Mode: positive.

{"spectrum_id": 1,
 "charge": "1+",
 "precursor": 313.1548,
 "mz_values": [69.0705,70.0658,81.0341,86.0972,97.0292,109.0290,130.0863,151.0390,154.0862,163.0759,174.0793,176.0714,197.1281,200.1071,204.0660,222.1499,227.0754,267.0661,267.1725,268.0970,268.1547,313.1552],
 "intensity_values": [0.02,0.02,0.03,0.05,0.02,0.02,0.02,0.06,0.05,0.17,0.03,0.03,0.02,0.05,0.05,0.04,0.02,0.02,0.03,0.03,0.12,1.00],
 "assignment": ["C5H9+","C4H8N+","C5H5O+","C5H12N+","C5H5O2+","C6H5O2+","C6H12NO2+","C8H7O3+","C8H12NO2+","C10H11O2+","C10H10N2O+•","C10H10NO2+","","C13H14NO+","C11H10NO3+","","","","","C16H14NO3+ (loss of C2H7N)","","C18H21N2O3+ (precursor)"]}
ID: Tentative composition C18H21N2O3+. RT = 9.7 min

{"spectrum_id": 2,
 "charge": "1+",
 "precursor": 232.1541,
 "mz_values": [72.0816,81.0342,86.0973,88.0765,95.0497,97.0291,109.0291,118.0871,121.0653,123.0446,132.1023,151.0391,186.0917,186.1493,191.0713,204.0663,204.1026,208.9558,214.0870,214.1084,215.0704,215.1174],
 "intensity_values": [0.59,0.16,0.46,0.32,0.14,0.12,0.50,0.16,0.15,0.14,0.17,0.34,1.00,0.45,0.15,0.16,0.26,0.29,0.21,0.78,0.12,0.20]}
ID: Composition C11H22NO4+; not identified further. RT = 9.7 min

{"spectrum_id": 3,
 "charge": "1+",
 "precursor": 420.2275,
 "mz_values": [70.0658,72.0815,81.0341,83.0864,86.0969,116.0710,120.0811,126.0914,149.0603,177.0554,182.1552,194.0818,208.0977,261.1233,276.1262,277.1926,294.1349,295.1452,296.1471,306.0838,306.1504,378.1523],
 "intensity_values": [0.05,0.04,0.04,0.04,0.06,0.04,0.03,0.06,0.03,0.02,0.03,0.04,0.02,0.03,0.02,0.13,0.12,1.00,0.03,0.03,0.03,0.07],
 "assignment": ["C4H8N+","C4H10N+","","","C5H12N+","C5H10NO2+","","C7H12NO+","","","","C10H12NO3+","","","","C16H25N2O2+","","C18H19N2O2+","","","",""]}
ID: Tentative composition C25H30N3O3+. RT = 9.7 min

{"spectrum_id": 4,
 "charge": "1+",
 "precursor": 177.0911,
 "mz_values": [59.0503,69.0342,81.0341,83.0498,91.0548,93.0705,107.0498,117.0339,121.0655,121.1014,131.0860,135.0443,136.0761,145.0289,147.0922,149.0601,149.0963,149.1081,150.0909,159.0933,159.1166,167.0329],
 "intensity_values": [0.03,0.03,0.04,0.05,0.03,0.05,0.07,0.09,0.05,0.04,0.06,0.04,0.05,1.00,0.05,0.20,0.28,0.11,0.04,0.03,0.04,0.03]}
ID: Tentative composition C11H13O2+. RT = 9.6 min

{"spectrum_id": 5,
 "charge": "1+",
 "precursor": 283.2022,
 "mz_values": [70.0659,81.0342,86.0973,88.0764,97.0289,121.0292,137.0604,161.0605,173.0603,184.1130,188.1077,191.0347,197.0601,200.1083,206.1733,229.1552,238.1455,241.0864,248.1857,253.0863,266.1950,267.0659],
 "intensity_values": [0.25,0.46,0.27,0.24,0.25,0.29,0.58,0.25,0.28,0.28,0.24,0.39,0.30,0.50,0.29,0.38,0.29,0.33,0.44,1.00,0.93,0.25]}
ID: Losses from the precursor: C2H7N to 238.1455. By mass alone: 137.0604 C8H9O2+, 97.0289 C5H5O2+, 88.0764 C4H10NO+, 86.0973 C5H12N+, 81.0342 C5H5O+, 70.0659 C4H8N+. Possible markers: 86.0973 (leucine or isoleucine immonium), 70.0659 (proline immonium). RT = 9.6 min

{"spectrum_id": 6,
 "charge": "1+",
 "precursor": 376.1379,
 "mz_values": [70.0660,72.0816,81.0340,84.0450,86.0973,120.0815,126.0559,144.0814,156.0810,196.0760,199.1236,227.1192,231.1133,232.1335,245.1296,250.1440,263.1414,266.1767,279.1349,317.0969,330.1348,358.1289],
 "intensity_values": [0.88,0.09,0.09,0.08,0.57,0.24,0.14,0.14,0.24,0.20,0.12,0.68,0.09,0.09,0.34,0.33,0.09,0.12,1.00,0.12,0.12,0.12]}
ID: Losses from the precursor: H2O to 358.1289, CH2O2 to 330.1348, C6H12O6 to 196.0760. By mass alone: 156.0810 C11H10N+, 144.0814 C10H10N+, 126.0559 C6H8NO2+, 120.0815 C8H10N+, 86.0973 C5H12N+, 84.0450 C4H6NO+, 81.0340 C5H5O+, 72.0816 C4H10N+. Possible markers: 120.0815 (phenylalanine immonium), 86.0973 (leucine or isoleucine immonium). RT = 9.8 min

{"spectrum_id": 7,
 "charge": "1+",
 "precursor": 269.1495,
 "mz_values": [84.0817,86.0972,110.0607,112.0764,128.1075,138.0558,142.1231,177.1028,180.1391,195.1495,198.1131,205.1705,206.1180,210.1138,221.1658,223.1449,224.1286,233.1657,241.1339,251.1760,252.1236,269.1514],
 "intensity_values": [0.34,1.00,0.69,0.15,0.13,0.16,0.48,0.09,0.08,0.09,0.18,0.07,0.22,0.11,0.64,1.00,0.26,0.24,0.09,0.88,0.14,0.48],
 "assignment": ["C5H10N+","C5H12N+","C6H8NO+","C6H10NO+","C7H14NO+","C7H8NO2+","C8H16NO+","C10H13N2O+ (loss of C3H8O3)","C11H18NO+ (loss of C2H3NO3)","C11H19N2O+ (loss of C2H2O3)","C10H16NO3+ (loss of C3H5NO)","","C12H16NO2+ (loss of CH5NO2)","C11H16NO3+ (loss of C2H5NO)","","C12H19N2O2+ (loss of CH2O2)","C12H18NO3+ (loss of CH3NO)","","","","C13H18NO4+ (loss of NH3)","C13H21N2O4+ (precursor)"]}
ID: Likely formula C13H20N2O4 ([M+H]+, ion C13H21N2O4+). Likely class: Carboxylic acids and derivatives. RT = 9.8 min

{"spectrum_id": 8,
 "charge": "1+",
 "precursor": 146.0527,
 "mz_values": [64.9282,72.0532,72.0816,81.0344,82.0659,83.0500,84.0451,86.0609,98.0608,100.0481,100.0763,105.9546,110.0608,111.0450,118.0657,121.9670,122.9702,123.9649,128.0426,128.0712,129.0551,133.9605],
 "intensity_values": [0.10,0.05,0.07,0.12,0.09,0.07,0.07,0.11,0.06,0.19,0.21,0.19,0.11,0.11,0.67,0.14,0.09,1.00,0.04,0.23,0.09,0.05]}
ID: Tentative composition C6H9O4+. What was isolated is the M+1 isotope of that ion. RT = 9.8 min

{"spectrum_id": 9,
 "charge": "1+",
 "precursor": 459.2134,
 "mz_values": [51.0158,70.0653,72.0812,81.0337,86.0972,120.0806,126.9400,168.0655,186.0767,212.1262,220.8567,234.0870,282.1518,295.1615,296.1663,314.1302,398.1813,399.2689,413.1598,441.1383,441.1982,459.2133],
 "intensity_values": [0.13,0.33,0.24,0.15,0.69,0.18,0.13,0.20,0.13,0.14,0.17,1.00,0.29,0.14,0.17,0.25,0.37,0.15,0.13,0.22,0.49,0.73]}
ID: By mass alone: 86.0972 C5H12N+, 81.0337 C5H5O+, 72.0812 C4H10N+, 70.0653 C4H8N+. Possible markers: 86.0972 (leucine or isoleucine immonium), 70.0653 (proline immonium). RT = 9.6 min

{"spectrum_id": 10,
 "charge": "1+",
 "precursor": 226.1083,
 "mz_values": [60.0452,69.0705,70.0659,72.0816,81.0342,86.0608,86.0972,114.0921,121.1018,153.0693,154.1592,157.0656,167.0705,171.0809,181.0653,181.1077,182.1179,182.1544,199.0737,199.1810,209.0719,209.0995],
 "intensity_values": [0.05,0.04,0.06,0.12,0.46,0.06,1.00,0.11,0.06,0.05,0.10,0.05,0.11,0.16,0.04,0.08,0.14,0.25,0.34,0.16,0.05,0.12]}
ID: By mass alone: 121.1018 C9H13+, 114.0921 C6H12NO+, 86.0972 C5H12N+, 86.0608 C4H8NO+, 81.0342 C5H5O+, 72.0816 C4H10N+, 70.0659 C4H8N+. Possible markers: 86.0972 (leucine or isoleucine immonium). RT = 9.6 min

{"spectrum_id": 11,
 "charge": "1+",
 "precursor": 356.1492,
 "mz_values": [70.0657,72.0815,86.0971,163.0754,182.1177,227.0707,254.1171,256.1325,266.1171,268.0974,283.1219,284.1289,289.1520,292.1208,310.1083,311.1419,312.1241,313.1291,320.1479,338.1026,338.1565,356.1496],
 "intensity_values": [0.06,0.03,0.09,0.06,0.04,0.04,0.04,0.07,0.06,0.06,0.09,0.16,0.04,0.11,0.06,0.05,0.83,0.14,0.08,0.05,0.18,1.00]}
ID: Ranked ion formulas (unconfirmed): C20H22NO5+ (score 0.91, explains 47%). Top candidate: [M+H]+ of C20H21NO5. If C20H22NO5+: main product ions: 312.1241 C18H18NO4+, 310.1083 C18H16NO4+, 284.1289 C17H18NO3+, 268.0974 C16H14NO3+, 227.0707 C14H11O3+, 182.1177 C10H16NO2+, 163.0754 C10H11O2+, 86.0971 C5H12N+, 72.0815 C4H10N+, 70.0657 C4H8N+. RT = 9.6 min

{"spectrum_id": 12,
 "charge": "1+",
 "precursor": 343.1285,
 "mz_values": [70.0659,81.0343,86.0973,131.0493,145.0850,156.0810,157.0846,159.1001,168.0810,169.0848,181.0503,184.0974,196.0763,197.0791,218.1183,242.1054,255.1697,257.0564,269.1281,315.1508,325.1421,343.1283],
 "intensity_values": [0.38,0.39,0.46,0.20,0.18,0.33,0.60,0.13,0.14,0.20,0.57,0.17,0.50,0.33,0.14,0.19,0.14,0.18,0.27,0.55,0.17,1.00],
 "assignment": ["C4H8N+","C5H5O+","C5H12N+","C9H7O+","","C11H10N+","","","C12H10N+","","C9H9O4+","C9H14NO3+","C13H10NO+","","C13H16NO2+","C14H14N2O2+•","","C13H9N2O4+ (loss of C5H10O)","","","","C18H19N2O5+ (precursor)"]}
ID: Tentative composition C18H19N2O5+. Another ion of the same compound would help confirm this. RT = 9.6 min

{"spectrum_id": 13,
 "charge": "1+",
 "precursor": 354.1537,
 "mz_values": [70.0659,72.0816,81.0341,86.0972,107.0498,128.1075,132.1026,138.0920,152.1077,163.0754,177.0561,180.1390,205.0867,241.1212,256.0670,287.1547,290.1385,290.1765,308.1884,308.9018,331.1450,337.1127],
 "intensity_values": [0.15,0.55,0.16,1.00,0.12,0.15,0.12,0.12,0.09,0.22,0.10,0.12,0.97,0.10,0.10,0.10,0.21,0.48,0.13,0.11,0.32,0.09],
 "assignment": ["C4H8N+","C4H10N+","C5H5O+","C5H12N+","C7H7O+","C7H14NO+","C6H14NO2+","C8H12NO+","C9H14NO+","C10H11O2+","C10H9O3+","C11H18NO+","C12H13O3+","","","","","","","","",""]}
ID: Tentative composition C17H24NO7+. Another ion of the same compound would help confirm this. RT = 9.8 min

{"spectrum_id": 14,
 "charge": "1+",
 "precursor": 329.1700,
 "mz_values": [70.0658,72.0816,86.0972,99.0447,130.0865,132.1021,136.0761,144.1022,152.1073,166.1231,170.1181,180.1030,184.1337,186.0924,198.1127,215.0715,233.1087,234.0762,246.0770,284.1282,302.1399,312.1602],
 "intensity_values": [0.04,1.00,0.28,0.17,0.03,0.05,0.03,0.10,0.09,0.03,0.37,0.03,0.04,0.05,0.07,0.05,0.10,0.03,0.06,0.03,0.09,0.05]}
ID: Ranked ion formulas (unconfirmed): C15H25N2O6+ (score 0.80, explains 77%). Top candidate: [M+H]+ of C15H24N2O6. If C15H25N2O6+: peaks explained: 215.0715 C13H11O3+, 198.1127 C10H16NO3+, 186.0924 C12H12NO+, 170.1181 C9H16NO2+, 152.1073 C9H14NO+, 144.1022 C7H14NO2+, 132.1021 C6H14NO2+, 99.0447 C5H7O2+, 86.0972 C5H12N+, 72.0816 C4H10N+. RT = 9.6 min

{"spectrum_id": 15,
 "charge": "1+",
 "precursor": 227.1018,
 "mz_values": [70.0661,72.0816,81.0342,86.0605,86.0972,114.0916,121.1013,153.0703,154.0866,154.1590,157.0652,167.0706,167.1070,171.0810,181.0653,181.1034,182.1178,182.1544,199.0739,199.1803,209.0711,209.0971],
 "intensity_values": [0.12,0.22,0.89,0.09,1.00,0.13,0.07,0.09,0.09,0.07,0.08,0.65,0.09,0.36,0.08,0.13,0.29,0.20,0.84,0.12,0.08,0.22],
 "assignment": ["C4H8N+","C4H10N+","C5H5O+","C4H8NO+","C5H12N+","C6H12NO+","C9H13+","","C8H12NO2+ (loss of C2H3NO2)","","","C9H11O3+ (loss of CH4N2O)","","","","","","","","","",""]}
ID: Tentative composition C10H15N2O4+. Possibly formed in the source. RT = 9.6 min

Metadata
Source given for the study: cereal vinegar sediment (food)
Mass spectrometer: Q Exactive HF-X
Study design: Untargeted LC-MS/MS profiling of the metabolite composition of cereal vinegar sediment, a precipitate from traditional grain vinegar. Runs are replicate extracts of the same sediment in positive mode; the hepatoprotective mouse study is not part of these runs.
Method: positive mode, HSS T3, Q Exactive HF-X
Extract: 80% methanol
Material: cereal vinegar sediment
Title: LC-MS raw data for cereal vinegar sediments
Keywords: cereal vinegar sediment, LC-MS
